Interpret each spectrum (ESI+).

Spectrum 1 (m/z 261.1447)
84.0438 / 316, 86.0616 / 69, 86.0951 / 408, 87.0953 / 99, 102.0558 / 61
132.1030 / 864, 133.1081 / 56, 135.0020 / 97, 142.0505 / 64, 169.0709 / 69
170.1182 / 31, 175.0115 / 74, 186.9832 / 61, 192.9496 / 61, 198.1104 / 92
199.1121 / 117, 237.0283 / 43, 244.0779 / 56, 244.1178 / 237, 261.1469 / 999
Precursor loses NH3 to 244.1178. Fragments with one fitting formula: 84.0438 C4H6NO+. RT 1.5 min.

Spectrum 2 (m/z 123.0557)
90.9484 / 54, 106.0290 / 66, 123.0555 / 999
Best ion formula, uncertain: C6H7N2O+. This scan alone may not settle the call. RT 1.4 min.
Chance of each structure for C6H6N2O [M+H]+: Nicotinamide, NC(=O)c1cccnc1 (0.22) | 2,4-dihydro-1H-pyrrolo[3,2-b]pyrrol-3-one, O=C1CNc2cc[nH]c21 (0.04) | not listed (0.74)
Peak formulas, by exact mass: 123.0555 precursor | 106.0290 C6H4NO+ (NH3 lost)

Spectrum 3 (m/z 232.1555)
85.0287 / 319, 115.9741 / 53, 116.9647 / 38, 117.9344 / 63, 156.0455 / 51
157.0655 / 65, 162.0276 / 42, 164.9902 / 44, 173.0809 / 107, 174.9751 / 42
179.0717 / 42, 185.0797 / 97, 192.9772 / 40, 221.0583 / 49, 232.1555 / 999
Precursor loses C3H9N to 173.0809. Fragments with one fitting formula: 85.0287 C4H5O2+. RT 1.4 min.

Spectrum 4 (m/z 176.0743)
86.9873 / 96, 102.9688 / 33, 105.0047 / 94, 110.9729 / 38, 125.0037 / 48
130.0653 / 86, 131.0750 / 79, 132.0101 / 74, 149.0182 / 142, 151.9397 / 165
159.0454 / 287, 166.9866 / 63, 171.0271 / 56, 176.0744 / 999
Best ion formula, uncertain: C7H14NO2S+. This scan alone may not settle the call. RT 1.4 min.

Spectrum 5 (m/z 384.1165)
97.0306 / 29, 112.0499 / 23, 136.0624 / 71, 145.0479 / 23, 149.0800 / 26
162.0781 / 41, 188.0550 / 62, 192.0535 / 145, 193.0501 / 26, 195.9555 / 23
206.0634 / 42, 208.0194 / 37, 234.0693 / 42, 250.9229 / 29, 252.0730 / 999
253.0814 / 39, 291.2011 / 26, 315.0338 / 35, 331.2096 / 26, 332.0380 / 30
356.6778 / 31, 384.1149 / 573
[M+H]+ of C14H17N5O8; best candidate, uncertain: S-N6-succinyladenosine, O=C(O)CC(Nc1ncnc2c1ncn2C1OC(CO)C(O)C1O)C(=O)O. RT 1.3 min.
Chance of each structure for C14H17N5O8 [M+H]+: S-N6-succinyladenosine, O=C(O)CC(Nc1ncnc2c1ncn2C1OC(CO)C(O)C1O)C(=O)O (0.58) | not listed (0.42)
Peak formulas, by exact mass: 384.1149 precursor | 252.0730 C9H10N5O4+ | 192.0535 C9H8N2O3+• | 188.0550 C7H10NO5+ | 136.0624 C5H6N5+

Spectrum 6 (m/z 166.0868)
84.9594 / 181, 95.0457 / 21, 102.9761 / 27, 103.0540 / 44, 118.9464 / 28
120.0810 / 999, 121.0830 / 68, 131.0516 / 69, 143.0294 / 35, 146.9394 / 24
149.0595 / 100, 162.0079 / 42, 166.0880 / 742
Precursor loses NH3 to 149.0595, CH2O2 to 120.0810. Formula candidates: C9H12NO2+ (score 0.73, explains 38%). If right, neutral C9H11NO2, [M+H]+. Under C9H12NO2+: assigned ions: 149.0595 C9H9O2+, 120.0810 C8H10N+, 103.0540 C8H7+. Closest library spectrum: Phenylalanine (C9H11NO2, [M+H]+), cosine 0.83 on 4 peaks; too weak to name it. RT 1.1 min.

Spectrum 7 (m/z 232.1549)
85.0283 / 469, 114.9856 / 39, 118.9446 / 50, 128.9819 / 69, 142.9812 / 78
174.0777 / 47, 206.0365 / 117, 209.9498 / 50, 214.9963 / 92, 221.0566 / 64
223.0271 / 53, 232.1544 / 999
Best ion formula, uncertain: C11H22NO4+. RT 1.4 min.

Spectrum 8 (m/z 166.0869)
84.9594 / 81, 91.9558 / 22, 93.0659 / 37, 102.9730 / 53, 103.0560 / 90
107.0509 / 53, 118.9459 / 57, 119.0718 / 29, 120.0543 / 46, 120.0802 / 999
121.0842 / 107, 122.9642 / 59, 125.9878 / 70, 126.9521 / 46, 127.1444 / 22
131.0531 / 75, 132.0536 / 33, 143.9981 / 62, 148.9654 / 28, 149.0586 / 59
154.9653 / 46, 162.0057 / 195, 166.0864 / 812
Likely Phenylalanine, NC(Cc1ccccc1)C(=O)O (C9H11NO2, [M+H]+). This scan alone may not settle the call. RT 1.1 min.
Chance of each structure for C9H11NO2 [M+H]+: Phenylalanine, NC(Cc1ccccc1)C(=O)O (0.82) | not listed (0.18)
Peak formulas, by exact mass: 166.0864 precursor | 149.0586 C9H9O2+ (NH3 lost) | 120.0802 C8H10N+ phenylalanine immonium

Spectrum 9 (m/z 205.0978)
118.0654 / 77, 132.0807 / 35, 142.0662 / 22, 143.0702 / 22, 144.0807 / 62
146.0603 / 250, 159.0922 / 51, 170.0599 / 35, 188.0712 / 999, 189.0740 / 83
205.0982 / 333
Likely Tryptophan, NC(Cc1c[nH]c2ccccc12)C(=O)O (C11H12N2O2, [M+H]+). Likely class: Indoles and derivatives. RT 1.5 min.
Chance of each structure for C11H12N2O2 [M+H]+: Tryptophan, NC(Cc1c[nH]c2ccccc12)C(=O)O (0.84) | not listed (0.16)
Peak formulas, by exact mass: 205.0982 precursor | 188.0712 C11H10NO2+ (NH3 lost) | 159.0922 C10H11N2+ tryptophan immonium | 146.0603 C9H8NO+ (C2H5NO lost) | 144.0807 C10H10N+ (CH3NO2 lost) | 118.0654 C8H8N+ from *c1c[nH]c2ccccc12

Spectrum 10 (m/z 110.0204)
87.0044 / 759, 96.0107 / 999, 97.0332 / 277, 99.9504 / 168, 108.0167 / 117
Likely magnesium adduct ion: MgC2H4N3O+. This scan alone may not settle the call. RT 1.5 min.

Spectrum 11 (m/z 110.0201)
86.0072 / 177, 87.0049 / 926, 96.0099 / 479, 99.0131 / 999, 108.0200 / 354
Likely magnesium adduct ion: MgC2H4N3O+. This scan alone may not settle the call. RT 1.4 min.

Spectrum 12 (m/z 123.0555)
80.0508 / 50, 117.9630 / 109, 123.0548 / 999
Composition C6H7N2O+; not identified further. This scan alone may not settle the call. RT 1.4 min.

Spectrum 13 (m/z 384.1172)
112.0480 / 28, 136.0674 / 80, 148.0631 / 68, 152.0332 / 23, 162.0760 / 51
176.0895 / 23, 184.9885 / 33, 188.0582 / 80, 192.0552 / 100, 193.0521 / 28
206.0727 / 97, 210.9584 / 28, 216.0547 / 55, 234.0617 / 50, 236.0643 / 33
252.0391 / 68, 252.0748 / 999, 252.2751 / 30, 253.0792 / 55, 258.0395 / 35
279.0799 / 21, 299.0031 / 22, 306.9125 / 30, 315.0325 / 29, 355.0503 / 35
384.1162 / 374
Precursor loses C5H8O4 to 252.0748. Fragments with one fitting formula: 162.0760 C6H12NO4+. RT 1.3 min.

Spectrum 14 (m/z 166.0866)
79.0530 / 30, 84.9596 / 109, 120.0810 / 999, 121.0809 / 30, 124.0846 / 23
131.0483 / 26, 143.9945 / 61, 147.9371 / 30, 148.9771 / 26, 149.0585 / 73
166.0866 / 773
[M+H]+ of C9H11NO2: Phenylalanine, NC(Cc1ccccc1)C(=O)O. This scan alone may not settle the call. RT 1.1 min.
Chance of each structure for C9H11NO2 [M+H]+: Phenylalanine, NC(Cc1ccccc1)C(=O)O (0.92) | not listed (0.08)
Peak formulas, by exact mass: 166.0866 precursor | 149.0585 C9H9O2+ (NH3 lost) | 120.0810 C8H10N+ phenylalanine immonium

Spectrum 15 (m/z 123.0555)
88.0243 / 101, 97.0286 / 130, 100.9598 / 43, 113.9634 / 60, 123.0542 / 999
Best ion formula, uncertain: C6H7N2O+. RT 1.4 min.

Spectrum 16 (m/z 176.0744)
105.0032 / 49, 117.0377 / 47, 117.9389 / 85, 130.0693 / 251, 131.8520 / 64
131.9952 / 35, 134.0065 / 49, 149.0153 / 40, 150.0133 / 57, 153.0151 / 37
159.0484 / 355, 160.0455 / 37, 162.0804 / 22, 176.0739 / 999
Best ion formula, uncertain: C7H14NO2S+. This scan alone may not settle the call. RT 1.4 min.

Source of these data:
Sample origin: Mus musculus
Mass spectrometer: maXis
Treatment: Streptococcus with saline
Material: fetal intestine
Title: CalTech murine model autism study
Accession: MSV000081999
